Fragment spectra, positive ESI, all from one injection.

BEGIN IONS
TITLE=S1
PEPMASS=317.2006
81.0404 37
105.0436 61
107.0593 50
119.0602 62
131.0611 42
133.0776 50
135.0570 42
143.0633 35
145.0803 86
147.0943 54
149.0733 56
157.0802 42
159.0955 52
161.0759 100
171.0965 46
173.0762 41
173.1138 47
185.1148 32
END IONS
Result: Fragments with one fitting formula: 119.0602 C7H7N2+. No confident formula. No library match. It comes off at 531 s.

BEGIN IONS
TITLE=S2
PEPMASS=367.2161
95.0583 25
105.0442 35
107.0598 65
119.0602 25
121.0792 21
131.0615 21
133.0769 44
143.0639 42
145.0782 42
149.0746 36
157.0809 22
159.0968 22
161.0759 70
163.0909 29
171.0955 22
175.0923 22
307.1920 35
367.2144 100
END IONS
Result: Fragments with one fitting formula: 119.0602 C7H7N2+, 105.0442 C6H5N2+. No confident formula. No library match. It comes off at 415 s.

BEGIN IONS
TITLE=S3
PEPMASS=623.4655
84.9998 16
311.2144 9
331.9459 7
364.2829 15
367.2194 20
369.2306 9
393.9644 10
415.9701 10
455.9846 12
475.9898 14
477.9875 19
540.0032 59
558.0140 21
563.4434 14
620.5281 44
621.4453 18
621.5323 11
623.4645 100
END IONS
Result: Losses from the precursor: C2H4O2 to 563.4434. No confident formula. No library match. It comes off at 628 s.

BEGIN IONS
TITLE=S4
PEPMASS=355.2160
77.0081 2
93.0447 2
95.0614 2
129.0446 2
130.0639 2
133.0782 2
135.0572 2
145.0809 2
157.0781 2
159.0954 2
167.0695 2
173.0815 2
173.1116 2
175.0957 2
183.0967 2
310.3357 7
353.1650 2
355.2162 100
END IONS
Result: Fragments with one fitting formula: 129.0446 C8H5N2+, 93.0447 C5H5N2+. No confident formula. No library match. It comes off at 406 s.

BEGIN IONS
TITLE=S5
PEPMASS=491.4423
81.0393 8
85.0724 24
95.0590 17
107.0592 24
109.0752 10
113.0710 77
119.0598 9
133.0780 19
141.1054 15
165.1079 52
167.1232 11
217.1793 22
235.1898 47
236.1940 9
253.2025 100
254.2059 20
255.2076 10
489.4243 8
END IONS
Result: Fragments with one fitting formula: 119.0598 C7H7N2+, 113.0710 C5H9N2O+. No confident formula. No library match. It comes off at 645 s.

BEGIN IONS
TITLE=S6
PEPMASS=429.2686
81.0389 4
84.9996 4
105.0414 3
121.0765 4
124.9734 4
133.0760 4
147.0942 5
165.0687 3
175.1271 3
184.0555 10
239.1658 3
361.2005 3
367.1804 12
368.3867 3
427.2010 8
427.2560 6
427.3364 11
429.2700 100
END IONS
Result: No confident formula. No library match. It comes off at 462 s.

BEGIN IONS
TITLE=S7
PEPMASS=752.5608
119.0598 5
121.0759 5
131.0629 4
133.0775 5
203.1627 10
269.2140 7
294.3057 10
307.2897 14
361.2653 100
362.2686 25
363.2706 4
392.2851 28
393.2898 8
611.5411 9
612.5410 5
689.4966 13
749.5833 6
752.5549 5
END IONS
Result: No confident formula. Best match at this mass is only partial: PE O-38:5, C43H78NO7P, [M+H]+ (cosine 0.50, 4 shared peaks). It comes off at 730 s.

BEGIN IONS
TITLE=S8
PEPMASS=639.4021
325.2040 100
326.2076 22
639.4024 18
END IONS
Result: Formula candidates: C37H55N2O7+ 0.25. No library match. It comes off at 470 s.

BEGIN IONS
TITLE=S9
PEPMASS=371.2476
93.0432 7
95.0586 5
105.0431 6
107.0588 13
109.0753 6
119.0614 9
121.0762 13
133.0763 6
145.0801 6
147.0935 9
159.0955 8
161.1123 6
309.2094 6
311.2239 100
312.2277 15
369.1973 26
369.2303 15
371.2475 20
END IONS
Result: No confident formula. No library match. It comes off at 408 s.

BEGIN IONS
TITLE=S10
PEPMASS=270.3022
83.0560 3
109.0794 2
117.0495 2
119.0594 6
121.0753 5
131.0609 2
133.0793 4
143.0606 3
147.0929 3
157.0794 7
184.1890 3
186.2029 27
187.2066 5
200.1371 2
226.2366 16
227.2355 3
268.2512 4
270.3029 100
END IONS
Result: No confident formula. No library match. It comes off at 676 s.

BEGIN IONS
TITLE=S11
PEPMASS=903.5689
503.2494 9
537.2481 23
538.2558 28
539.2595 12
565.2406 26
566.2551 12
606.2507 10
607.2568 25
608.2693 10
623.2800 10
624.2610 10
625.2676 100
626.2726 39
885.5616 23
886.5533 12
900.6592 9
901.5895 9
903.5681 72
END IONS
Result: Best ion formula, uncertain: C55H75N4O7+. The call may need more than this one scan. (p = 0.52). It comes off at 638 s.
Peak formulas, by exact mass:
- 503.2494: C25H35N4O7+
- 537.2481: C32H33N4O4+
- 538.2558: C29H36N3O7+
- 566.2551: C35H36NO6+
- 606.2507: C37H36NO7+
- 625.2676: C35H37N4O7+
- 903.5681: C55H75N4O7+ precursor

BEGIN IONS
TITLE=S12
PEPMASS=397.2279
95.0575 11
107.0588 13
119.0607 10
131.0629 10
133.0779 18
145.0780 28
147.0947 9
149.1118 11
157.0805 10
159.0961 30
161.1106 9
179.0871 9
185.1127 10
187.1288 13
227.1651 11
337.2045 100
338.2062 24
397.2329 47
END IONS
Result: Fragments with one fitting formula: 119.0607 C7H7N2+. No confident formula. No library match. It comes off at 417 s.

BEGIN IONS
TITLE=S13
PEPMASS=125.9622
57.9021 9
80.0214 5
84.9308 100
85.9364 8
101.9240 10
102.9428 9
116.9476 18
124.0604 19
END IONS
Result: Likely inorganic or metal-containing ion. (p = 0.80). It comes off at 741 s.

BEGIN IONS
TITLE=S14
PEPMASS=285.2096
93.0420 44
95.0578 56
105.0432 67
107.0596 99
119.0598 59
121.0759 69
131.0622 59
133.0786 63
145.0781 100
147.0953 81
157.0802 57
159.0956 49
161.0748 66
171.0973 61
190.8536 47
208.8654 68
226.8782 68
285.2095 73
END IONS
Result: No confident formula. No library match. It comes off at 751 s.

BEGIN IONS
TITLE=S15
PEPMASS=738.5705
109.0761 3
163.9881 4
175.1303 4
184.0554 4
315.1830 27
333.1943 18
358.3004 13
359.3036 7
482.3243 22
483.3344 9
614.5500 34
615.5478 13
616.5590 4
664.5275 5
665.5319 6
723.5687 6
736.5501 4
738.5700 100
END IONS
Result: Fragments with one fitting formula: 109.0761 C6H9N2+. No confident formula. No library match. It comes off at 634 s.

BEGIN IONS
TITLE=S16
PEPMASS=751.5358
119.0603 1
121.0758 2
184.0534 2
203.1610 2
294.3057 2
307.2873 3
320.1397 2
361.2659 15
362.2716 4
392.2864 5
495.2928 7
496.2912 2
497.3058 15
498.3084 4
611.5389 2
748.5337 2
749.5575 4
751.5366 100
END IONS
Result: Fragments with one fitting formula: 119.0603 C7H7N2+. No confident formula. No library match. It comes off at 618 s.

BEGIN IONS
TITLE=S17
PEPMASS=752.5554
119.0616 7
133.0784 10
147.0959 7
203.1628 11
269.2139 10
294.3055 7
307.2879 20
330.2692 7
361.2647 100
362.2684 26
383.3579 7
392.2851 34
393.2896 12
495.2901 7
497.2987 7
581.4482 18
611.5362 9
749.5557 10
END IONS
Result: No confident formula. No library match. It comes off at 620 s.

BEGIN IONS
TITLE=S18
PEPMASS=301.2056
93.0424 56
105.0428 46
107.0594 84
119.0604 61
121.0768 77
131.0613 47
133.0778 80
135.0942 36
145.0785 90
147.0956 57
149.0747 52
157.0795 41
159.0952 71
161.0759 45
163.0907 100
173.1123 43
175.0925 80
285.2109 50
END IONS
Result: No confident formula. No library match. It comes off at 551 s.

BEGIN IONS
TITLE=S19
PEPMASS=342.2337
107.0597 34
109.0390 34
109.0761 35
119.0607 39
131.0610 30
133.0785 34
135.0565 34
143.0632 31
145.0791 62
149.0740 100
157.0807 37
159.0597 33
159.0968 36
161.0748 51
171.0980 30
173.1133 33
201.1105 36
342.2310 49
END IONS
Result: Fragments with one fitting formula: 119.0607 C7H7N2+, 109.0761 C6H9N2+. No confident formula. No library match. It comes off at 412 s.

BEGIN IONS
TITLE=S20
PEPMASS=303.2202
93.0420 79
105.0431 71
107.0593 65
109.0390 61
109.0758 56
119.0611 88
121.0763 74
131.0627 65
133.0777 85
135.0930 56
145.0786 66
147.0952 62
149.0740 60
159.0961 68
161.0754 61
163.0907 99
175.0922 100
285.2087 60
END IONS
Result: Losses from the precursor: H2O to 285.2087. No confident formula. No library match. It comes off at 543 s.

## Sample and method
Species: Sarcophyton glaucum
MS platform: maXis
Method: C18 reverse phase, ESI positive, maXis
Extract: dichloromethane-methanol (1:1)
Setting: marine, 5-30 m depth
Material: soft coral, dried
Study: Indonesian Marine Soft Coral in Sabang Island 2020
